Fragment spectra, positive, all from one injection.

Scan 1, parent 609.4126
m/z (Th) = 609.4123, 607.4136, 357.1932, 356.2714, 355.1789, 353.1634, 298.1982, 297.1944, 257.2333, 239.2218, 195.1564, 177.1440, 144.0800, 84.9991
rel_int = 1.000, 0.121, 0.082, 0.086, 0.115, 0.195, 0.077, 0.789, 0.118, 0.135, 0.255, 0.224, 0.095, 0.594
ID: No confident formula. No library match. Retention time: 558 s.

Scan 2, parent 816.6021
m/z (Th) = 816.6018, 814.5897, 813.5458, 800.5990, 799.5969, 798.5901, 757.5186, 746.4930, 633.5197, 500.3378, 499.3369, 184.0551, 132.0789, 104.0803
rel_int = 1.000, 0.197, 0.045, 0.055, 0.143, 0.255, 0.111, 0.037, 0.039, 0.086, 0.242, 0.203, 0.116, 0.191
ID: Losses from the precursor: H2O to 798.5901. No confident formula. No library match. Retention time: 550 s.

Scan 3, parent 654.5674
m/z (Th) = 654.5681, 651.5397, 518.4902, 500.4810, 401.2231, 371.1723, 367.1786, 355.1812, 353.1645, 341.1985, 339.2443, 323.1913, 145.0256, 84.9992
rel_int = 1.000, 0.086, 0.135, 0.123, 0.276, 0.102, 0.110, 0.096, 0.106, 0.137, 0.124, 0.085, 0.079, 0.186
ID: No confident formula. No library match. Retention time: 549 s.

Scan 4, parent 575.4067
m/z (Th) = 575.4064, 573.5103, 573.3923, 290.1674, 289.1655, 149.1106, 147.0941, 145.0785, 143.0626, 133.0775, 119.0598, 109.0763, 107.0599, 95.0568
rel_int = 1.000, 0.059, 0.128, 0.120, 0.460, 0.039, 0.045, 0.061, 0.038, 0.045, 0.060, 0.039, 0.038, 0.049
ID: Low-mass fragments fit 119.0598 C7H7N2+, 109.0763 C6H9N2+, 107.0599 C6H7N2+. No confident formula. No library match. Retention time: 543 s.

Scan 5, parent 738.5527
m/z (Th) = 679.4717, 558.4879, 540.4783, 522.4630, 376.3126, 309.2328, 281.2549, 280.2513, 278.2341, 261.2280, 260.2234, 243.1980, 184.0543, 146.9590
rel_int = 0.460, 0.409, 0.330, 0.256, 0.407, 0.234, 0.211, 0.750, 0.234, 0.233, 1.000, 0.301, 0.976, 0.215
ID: Losses from the precursor: C6H12O6 to 558.4879. No confident formula. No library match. Retention time: 548 s.

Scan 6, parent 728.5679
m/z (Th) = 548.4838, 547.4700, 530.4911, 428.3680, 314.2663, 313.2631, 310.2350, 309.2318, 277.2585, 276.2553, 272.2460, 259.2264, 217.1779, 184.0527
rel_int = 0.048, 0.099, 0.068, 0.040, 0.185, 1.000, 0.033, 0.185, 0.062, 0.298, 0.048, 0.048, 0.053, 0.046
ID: Fragments: 548.4838 C38H62NO+, 259.2264 C15H31O3+. Ion formula probably C41H78NO9+. Retention time: 555 s.

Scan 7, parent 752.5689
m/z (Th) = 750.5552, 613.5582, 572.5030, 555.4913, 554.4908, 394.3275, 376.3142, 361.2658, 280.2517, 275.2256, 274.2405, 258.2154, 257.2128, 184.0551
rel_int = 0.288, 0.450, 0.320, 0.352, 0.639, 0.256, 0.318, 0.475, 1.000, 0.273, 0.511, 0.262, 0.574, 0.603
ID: Losses from the precursor: C6H12O6 to 572.5030. Ion formula probably C43H78NO9+. Retention time: 563 s.

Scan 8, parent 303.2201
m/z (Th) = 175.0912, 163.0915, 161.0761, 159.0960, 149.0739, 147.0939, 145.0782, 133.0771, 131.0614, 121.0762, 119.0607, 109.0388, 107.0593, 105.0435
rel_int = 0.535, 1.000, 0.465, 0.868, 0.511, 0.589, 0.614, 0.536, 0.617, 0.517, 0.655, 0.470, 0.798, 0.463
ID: Low-mass fragments fit 119.0607 C7H7N2+. No confident formula. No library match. Retention time: 552 s.

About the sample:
Organism or sample type: Sarcophyton glaucum
Acquired on: maXis
Preparation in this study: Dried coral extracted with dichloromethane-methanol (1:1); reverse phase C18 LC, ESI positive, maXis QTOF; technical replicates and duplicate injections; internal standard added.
Study design: Crude extracts of Sarcophyton soft corals collected around Palau were profiled by LC-MS/MS to explore cembranoid diterpene chemistry. Samples cover two species and genetic clades from several reef sites, alongside reference cembranoid standards and blanks.
Sample metadata: method: C18 reverse phase, ESI positive, maXis; extract: dichloromethane-methanol (1:1); strain: S. glaucum clade D; setting: Turtle Cove; material: soft coral crude extract; latitude and longitude as deposited: 7.08 N, 134.26 E
Dataset: Sarcophyton coral samples from Palau
